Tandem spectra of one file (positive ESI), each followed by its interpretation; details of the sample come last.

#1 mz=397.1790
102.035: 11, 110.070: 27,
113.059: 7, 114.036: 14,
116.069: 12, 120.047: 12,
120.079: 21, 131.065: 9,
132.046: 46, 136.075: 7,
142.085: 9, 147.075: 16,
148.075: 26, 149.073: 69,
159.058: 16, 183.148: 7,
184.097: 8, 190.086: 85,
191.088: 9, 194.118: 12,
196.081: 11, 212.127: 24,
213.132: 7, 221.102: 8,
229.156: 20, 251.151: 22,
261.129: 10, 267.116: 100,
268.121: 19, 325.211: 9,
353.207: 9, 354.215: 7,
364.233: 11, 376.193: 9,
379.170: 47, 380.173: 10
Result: Best ion formula, uncertain: C19H29N2O5S+. Eluted at 371 s.
Ranked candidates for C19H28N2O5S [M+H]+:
- COCC(=O)NC1C(c2cccs2)N(C(=O)C2CCOCC2)CCC1(C)O (0.28)
- CC(C)(CO)C(O)C(=O)NCCC(=O)NCCSC(=O)Cc1ccccc1 (in silico) (0.03)
- other (0.69)
Peaks:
- m/z 353.207 C18H29N2O5+ (loss of CS)
- m/z 325.211 C17H29N2O4+ (loss of C2OS)
- m/z 261.129 C16H21OS+ (loss of C3H8N2O4)
- m/z 251.151 C17H19N2+ (loss of C2H10O5S)
- m/z 229.156 C16H21O+ (loss of C3H8N2O4S)
- m/z 212.127 C11H18NO3+ (loss of C8H11NO2S)
- m/z 194.118 C8H20NO2S+
- m/z 183.148 C10H19N2O+
- m/z 159.058 C6H11N2OS+
- m/z 149.073 C5H13N2OS+
- m/z 148.075 C9H10NO+
- m/z 147.075 C5H11N2O3+
- m/z 142.085 C7H12NO2+
- m/z 136.075 C8H10NO+
- m/z 132.046 C5H10NOS+
- m/z 120.079 C8H10N+
- m/z 120.047 C4H10NOS+
- m/z 116.069 C5H10NO2+
- m/z 114.036 C5H8NS+
- m/z 113.059 C6H9O2+
- m/z 102.035 C4H8NS+

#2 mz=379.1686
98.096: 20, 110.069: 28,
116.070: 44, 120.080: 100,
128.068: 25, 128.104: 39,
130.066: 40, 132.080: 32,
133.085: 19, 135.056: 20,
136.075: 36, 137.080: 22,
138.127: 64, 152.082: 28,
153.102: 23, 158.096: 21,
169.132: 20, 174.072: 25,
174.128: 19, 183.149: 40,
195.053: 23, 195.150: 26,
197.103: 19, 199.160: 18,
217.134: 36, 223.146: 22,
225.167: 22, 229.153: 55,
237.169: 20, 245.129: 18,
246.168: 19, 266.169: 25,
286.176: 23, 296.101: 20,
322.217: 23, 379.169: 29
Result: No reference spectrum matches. No confident formula. By mass alone: 138.127 C9H16N+, 116.070 C5H10NO2+, 98.096 C6H12N+. Eluted at 372 s.

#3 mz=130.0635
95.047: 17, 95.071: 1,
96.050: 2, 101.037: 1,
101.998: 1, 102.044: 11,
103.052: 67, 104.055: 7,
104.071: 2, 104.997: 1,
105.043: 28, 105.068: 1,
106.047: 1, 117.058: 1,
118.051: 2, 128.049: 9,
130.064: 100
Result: Best ion formula, uncertain: C9H8N+. Possibly formed in the source. Eluted at 223 s.
Peaks:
- m/z 130.064 C9H8N+ (precursor)
- m/z 103.052 C8H7+ (loss of HCN)

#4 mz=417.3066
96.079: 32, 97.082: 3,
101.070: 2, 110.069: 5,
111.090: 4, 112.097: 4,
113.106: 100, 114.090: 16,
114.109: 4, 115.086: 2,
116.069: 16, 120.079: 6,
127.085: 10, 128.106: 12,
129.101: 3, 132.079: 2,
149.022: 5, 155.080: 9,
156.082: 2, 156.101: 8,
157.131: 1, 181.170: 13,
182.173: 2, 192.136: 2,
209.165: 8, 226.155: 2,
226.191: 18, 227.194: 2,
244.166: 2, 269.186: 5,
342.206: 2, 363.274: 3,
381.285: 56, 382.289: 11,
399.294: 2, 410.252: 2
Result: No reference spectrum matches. Tentative formulas, best first: C25H41N2O3+ (90% of fragment height). Losses from the precursor: 2 H2O to 381.285. By mass alone: 116.069 C5H10NO2+, 113.106 C6H13N2+. Eluted at 276 s.

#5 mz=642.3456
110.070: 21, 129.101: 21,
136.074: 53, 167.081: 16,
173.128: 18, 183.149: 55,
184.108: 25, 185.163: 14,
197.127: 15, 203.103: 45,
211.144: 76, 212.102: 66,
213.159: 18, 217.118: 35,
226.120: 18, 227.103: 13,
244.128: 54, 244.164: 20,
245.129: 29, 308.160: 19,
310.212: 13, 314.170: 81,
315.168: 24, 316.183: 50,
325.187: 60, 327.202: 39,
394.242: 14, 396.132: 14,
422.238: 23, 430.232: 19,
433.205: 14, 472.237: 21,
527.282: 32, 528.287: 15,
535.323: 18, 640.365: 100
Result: C28H48N7O10+; most likely C28H47N7O10 as [M+H]+. No structure assigned. This scan alone may not settle the call. Eluted at 264 s.
Peaks:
- m/z 396.132 C12H22N5O10+
- m/z 244.164 C11H22N3O3+
- m/z 226.120 C15H16NO+
- m/z 211.144 C11H19N2O2+
- m/z 197.127 C10H17N2O2+
- m/z 185.163 C10H21N2O+
- m/z 183.149 C10H19N2O+
- m/z 173.128 C8H17N2O2+
- m/z 167.081 C8H11N2O2+
- m/z 136.074 C8H10NO+
- m/z 129.101 C6H13N2O+
- m/z 110.070 C5H8N3+

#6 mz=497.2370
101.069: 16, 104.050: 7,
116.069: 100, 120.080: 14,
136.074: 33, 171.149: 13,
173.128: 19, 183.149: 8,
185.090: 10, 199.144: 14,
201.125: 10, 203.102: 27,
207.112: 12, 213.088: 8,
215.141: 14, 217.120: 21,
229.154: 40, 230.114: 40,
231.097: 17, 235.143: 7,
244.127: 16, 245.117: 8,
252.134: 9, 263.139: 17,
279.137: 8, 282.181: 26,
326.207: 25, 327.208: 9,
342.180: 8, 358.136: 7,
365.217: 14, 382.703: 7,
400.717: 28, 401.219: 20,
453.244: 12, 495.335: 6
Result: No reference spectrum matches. No confident formula. Losses from the precursor: CO2 to 453.244, C12H20O10 to 173.128. By mass alone: 116.069 C5H10NO2+, 101.069 C4H9N2O+. Eluted at 333 s.

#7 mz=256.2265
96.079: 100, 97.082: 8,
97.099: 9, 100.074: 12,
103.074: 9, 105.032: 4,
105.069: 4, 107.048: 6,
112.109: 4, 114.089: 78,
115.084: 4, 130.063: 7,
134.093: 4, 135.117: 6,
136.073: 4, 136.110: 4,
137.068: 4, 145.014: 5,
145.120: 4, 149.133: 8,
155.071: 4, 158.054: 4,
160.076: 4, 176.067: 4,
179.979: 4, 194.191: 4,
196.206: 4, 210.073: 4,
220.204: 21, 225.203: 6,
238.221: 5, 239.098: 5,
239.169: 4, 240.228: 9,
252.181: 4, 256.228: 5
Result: C15H30NO2+; most likely C15H29NO2 as [M+H]+. No structure assigned. Eluted at 388 s.
Peaks:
- m/z 220.204 C15H26N+ (loss of 2 H2O)
- m/z 135.117 C10H15+ (loss of C5H15NO2)
- m/z 114.089 C6H12NO+ (loss of C9H18O)
- m/z 107.048 C7H7O+ (loss of C8H23NO)
- m/z 105.069 C8H9+ (loss of C7H21NO2)
- m/z 103.074 C5H11O2+ (loss of C10H19N)
- m/z 100.074 C5H10NO+ (loss of C10H20O)
- m/z 97.099 C7H13+ (loss of C8H17NO2)
- m/z 96.079 C6H10N+ (loss of C9H20O2)

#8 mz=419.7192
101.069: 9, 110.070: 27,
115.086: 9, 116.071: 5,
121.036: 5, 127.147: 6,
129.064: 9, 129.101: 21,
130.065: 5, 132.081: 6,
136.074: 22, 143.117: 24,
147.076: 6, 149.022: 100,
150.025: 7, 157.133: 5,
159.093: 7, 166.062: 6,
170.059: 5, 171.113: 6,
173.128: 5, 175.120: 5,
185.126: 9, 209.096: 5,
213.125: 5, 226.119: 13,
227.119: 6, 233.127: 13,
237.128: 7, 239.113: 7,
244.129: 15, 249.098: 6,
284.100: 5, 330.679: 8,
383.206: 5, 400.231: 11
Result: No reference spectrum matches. No confident formula. By mass alone: 127.147 C9H19+, 116.071 C5H10NO2+, 115.086 C5H11N2O+, 101.069 C4H9N2O+. Eluted at 212 s.

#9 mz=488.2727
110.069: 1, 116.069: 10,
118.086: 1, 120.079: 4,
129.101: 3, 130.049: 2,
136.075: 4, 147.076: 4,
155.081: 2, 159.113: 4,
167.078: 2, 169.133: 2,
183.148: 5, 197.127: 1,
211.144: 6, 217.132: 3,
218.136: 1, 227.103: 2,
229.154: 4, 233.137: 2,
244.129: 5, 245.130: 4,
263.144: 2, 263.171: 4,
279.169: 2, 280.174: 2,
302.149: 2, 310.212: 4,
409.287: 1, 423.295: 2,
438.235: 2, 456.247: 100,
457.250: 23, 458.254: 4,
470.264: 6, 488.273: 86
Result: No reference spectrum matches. Tentative formulas, best first: C26H38N3O6+ (100% of fragment height). Losses from the precursor: CH4O to 456.247. By mass alone: 116.069 C5H10NO2+. Eluted at 359 s.

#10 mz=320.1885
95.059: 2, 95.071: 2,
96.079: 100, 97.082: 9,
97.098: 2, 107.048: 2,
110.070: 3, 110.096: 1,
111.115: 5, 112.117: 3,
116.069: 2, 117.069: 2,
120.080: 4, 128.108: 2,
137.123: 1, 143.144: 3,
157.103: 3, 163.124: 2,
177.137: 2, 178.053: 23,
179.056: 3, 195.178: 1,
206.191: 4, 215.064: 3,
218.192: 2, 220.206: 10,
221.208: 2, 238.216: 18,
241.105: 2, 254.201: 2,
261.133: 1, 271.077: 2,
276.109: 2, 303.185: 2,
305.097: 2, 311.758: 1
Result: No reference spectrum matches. Tentative formulas, best first: C15H30NO4S+ (66% of fragment height). Top candidate: [M+H]+ of C15H29NO4S. Under C15H30NO4S+: peaks explained: 238.216 C15H28NO+, 220.206 C15H26N+, 206.191 C14H24N+, 178.053 C6H12NO3S+, 111.115 C8H15+, 96.079 C6H10N+. Eluted at 378 s.

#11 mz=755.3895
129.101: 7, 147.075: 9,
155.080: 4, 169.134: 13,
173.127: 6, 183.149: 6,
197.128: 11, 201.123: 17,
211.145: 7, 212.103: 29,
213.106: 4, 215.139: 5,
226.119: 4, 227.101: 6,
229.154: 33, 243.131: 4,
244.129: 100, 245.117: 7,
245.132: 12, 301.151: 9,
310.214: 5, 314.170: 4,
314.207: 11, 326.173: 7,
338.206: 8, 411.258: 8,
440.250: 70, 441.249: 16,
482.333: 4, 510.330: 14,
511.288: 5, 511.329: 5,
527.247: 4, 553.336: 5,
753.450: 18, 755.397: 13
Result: C33H55N8O12+; most likely C33H54N8O12 as [M+H]+. No structure assigned. This scan alone may not settle the call. Eluted at 292 s.
Peaks:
- m/z 211.145 C16H19+
- m/z 201.123 C9H17N2O3+
- m/z 197.128 C10H17N2O2+
- m/z 183.149 C10H19N2O+
- m/z 173.127 C8H17N2O2+
- m/z 169.134 C9H17N2O+
- m/z 155.080 C7H11N2O2+
- m/z 147.075 C5H11N2O3+
- m/z 129.101 C6H13N2O+

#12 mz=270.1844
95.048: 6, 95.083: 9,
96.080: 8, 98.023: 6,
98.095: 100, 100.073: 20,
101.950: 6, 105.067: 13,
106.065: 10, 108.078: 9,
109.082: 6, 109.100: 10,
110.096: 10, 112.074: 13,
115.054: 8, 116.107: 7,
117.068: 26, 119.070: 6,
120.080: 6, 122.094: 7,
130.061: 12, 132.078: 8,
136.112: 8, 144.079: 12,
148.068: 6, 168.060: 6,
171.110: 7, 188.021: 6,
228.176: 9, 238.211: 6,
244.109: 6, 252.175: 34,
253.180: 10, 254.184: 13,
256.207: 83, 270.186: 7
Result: Best ion formula, uncertain: C18H24NO+. Eluted at 402 s.
Peaks:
- m/z 270.186 C18H24NO+ (precursor)
- m/z 252.175 C18H22N+ (loss of H2O)
- m/z 144.079 C10H10N+ (loss of C8H14O)
- m/z 136.112 C9H14N+ (loss of C9H10O)
- m/z 132.078 C9H10N+ (loss of C9H14O)
- m/z 122.094 C8H12N+ (loss of C10H12O)
- m/z 120.080 C8H10N+ (loss of C10H14O)
- m/z 117.068 C9H9+ (loss of C9H15NO)
- m/z 116.107 C6H14NO+ (loss of C12H10)
- m/z 115.054 C9H7+ (loss of C9H17NO)
- m/z 112.074 C6H10NO+ (loss of C12H14)
- m/z 110.096 C7H12N+ (loss of C11H12O)
- m/z 109.100 C8H13+ (loss of C10H11NO)
- m/z 106.065 C7H8N+ (loss of C11H16O)
- m/z 100.073 C5H10NO+ (loss of C13H14)
- m/z 98.095 C6H12N+ (loss of C12H12O)
- m/z 96.080 C6H10N+ (loss of C12H14O)
- m/z 95.048 C6H7O+ (loss of C12H17N)

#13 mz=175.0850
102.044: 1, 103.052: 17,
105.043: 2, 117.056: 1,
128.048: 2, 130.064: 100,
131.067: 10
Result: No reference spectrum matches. Tentative formulas, best first: C10H11N2O+ (86% of fragment height). Top candidate: [M+H]+ of C10H10N2O. Under C10H11N2O+: main product ions: 130.064 C9H8N+, 103.052 C8H7+. Losses from the precursor: CH3NO to 130.064. Eluted at 214 s.

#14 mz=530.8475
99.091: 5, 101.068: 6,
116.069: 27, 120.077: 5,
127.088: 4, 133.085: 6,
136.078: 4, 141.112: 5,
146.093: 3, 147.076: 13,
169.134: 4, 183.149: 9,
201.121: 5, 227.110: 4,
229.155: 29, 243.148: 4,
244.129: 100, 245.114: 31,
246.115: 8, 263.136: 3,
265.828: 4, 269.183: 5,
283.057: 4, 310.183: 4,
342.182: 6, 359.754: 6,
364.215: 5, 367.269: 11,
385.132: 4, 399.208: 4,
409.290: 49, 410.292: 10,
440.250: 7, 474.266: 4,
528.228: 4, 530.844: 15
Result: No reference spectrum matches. No confident formula. By mass alone: 116.069 C5H10NO2+, 99.091 C5H11N2+. Eluted at 401 s.

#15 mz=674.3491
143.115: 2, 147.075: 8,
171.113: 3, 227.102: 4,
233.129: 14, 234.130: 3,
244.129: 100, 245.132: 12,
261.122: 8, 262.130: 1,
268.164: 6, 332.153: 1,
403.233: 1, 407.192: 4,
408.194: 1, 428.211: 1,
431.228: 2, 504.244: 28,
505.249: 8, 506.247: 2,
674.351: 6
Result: Tentatively CC(N)C(=O)NC(C(=O)N1CCCC1C(=O)NC(Cc1ccc(O)cc1)C(=O)N1CCCC1C(=O)NC(CCC(N)=O)C(=O)O)C(C)C or a related isomer (C32H47N7O9, [M+H]+). Eluted at 220 s.
Ranked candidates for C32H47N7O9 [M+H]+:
- CC(N)C(=O)NC(C(=O)N1CCCC1C(=O)NC(Cc1ccc(O)cc1)C(=O)N1CCCC1C(=O)NC(CCC(N)=O)C(=O)O)C(C)C (0.51)
- other (0.49)
Peaks:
- m/z 674.351 C32H48N7O9+ (precursor)
- m/z 268.164 C13H22N3O3+
- m/z 261.122 C14H17N2O3+
- m/z 147.075 C5H11N2O3+

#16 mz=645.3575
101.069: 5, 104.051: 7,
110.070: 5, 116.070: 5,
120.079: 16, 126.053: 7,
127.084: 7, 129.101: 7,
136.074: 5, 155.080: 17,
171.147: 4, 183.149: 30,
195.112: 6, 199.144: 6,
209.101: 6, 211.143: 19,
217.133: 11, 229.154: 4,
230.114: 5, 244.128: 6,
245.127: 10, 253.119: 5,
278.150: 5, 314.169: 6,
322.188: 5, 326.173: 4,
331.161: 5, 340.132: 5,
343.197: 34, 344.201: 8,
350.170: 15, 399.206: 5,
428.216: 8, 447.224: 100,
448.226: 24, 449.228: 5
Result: C32H49N6O8+; most likely C32H48N6O8 as [M+H]+. No structure assigned. Likely class: Polypeptides. This scan alone may not settle the call. Eluted at 293 s.
Ranked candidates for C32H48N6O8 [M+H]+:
- CC(C)C(N)C(=O)NC(C(=O)N1CCCC1C(=O)N1CCCC1C(=O)NC(Cc1ccccc1)C(=O)NC(CO)C(=O)O)C(C)C (in silico) (0.07)
- CCC(N)C(=O)NC(C(=O)N1CCCC1C(=O)N1CCCC1C(=O)NC(Cc1ccccc1)C(=O)NC(CO)C(=O)O)C(C)CC (in silico) (0.04)
- other (0.89)
Peaks:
- m/z 447.224 C22H31N4O6+ (loss of C10H18N2O2)
- m/z 428.216 C23H30N3O5+
- m/z 340.132 C23H18NO2+
- m/z 326.173 C20H24NO3+
- m/z 322.188 C20H24N3O+
- m/z 245.127 C14H17N2O2+
- m/z 217.133 C13H17N2O+
- m/z 211.143 C11H19N2O2+
- m/z 199.144 C10H19N2O2+
- m/z 195.112 C10H15N2O2+
- m/z 183.149 C10H19N2O+
- m/z 171.147 C9H19N2O+
- m/z 155.080 C7H11N2O2+
- m/z 136.074 C8H10NO+
- m/z 129.101 C6H13N2O+
- m/z 126.053 C6H8NO2+
- m/z 120.079 C8H10N+
- m/z 116.070 C5H10NO2+
- m/z 110.070 C5H8N3+
- m/z 101.069 C4H9N2O+

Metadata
Species: Xenorhabdus
MS platform: impact
Preparation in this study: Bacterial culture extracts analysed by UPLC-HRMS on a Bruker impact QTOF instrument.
Study: Xenorhabdus Photorhabdus GoetheUni
